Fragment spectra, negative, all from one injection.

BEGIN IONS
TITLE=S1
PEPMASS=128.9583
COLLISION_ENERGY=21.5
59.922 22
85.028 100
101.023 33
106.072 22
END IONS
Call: Likely inorganic or metal-containing ion. This scan alone may not settle the call. The spectrum may be mixed. tR 26.9 min.

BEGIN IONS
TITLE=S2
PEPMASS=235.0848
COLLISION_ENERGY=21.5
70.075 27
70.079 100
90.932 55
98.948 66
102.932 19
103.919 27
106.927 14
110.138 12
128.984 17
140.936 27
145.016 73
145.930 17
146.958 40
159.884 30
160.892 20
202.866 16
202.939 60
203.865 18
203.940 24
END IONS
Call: Likely inorganic or metal-containing ion. This scan alone may not settle the call. tR 26.9 min.

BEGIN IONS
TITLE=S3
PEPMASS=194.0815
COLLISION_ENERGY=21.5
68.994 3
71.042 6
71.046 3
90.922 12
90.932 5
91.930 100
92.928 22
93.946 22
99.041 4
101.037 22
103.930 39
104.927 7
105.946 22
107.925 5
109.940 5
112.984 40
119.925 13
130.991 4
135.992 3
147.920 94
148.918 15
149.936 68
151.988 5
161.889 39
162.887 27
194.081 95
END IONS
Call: Likely inorganic or metal-containing ion. The spectrum may be mixed. tR 26.9 min.

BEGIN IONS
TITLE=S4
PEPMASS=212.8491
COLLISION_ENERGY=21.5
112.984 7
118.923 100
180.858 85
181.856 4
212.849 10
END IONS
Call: Likely inorganic or metal-containing ion. The spectrum may be mixed. tR 26.9 min.

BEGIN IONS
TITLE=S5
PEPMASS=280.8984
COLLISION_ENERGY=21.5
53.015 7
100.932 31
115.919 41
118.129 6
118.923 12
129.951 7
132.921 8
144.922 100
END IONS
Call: Likely inorganic or metal-containing ion. tR 26.9 min.

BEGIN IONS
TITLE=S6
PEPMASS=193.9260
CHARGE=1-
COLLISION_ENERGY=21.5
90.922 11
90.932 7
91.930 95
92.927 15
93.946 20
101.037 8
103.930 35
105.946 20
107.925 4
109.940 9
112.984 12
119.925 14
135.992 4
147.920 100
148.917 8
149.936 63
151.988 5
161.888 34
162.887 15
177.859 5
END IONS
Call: Likely inorganic or metal-containing ion. tR 26.9 min.

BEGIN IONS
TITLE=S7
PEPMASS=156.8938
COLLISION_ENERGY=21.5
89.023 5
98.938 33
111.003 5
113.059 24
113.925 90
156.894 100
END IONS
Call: Likely inorganic or metal-containing ion. The spectrum may be mixed. tR 26.9 min.

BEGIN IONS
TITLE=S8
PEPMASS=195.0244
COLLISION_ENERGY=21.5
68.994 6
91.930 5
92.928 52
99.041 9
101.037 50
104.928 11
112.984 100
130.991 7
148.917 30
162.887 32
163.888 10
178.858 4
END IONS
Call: Likely inorganic or metal-containing ion. The spectrum may be mixed. tR 26.9 min.

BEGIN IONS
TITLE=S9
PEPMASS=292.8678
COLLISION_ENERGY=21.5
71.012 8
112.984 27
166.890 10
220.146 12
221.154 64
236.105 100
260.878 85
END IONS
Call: Likely inorganic or metal-containing ion. This scan alone may not settle the call. The spectrum may be mixed. tR 26.9 min.

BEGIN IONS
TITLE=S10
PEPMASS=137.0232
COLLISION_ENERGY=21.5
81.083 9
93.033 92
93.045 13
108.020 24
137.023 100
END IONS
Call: Likely inorganic or metal-containing ion. This scan alone may not settle the call. tR 26.8 min.

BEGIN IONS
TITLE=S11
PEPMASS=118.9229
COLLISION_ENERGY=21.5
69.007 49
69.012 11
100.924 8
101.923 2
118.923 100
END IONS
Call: Likely inorganic or metal-containing ion. This scan alone may not settle the call. The spectrum may be mixed. tR 26.8 min.

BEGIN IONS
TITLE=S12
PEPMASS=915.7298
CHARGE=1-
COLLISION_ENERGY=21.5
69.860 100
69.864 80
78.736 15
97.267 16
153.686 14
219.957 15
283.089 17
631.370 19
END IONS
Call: Best ion formula, uncertain: C56H99O9-. This scan alone may not settle the call. Much of the strong signal is not assigned to this ion. tR 26.8 min.

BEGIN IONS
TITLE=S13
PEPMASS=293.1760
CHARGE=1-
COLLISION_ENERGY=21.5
70.894 7
70.899 5
71.012 7
103.898 3
112.984 21
166.890 7
220.146 11 C14H20O2-•
221.154 68 C14H21O2- loss of C3H4O2
236.105 100 C13H16O4-•
236.129 5
260.878 63
293.176 45 C17H25O4- (precursor)
END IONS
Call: C17H25O4-; most likely C17H26O4 as [M-H]-. No structure assigned. This scan alone may not settle the call. tR 26.9 min.

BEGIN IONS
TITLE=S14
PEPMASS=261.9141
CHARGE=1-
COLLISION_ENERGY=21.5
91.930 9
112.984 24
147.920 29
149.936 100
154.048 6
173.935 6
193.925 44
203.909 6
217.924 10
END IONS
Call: Likely inorganic or metal-containing ion. tR 26.9 min.

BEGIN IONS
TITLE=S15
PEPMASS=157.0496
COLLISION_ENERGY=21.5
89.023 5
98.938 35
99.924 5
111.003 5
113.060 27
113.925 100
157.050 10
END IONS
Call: Likely inorganic or metal-containing ion. The spectrum may be mixed. tR 26.9 min.

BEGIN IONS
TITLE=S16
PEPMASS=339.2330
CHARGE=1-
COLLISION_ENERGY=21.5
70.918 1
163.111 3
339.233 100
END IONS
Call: Composition C23H31O2-; not identified further. This scan alone may not settle the call. tR 26.9 min.

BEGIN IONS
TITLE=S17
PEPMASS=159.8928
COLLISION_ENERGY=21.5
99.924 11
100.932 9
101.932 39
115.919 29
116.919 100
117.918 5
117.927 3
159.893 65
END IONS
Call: Likely inorganic or metal-containing ion. The spectrum may be mixed. tR 26.9 min.

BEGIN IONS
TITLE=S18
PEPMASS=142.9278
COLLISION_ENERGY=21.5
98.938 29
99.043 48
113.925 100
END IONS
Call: Likely inorganic or metal-containing ion. The spectrum may be mixed. tR 26.9 min.

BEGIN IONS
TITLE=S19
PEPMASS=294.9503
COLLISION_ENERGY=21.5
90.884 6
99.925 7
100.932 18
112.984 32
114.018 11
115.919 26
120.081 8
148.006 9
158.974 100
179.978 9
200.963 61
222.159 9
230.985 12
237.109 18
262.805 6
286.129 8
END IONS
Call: Likely inorganic or metal-containing ion. tR 26.9 min.

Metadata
Species: Solanum lycopersicum
Instrument: Thermo Q Exactive Plus Orbitrap
Method: C30 reversed phase, negative mode
Extract: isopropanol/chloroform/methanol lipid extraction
Treatment: hypoxia (48 h waterlogging)
Strain: Moneymaker
Material: roots
Sample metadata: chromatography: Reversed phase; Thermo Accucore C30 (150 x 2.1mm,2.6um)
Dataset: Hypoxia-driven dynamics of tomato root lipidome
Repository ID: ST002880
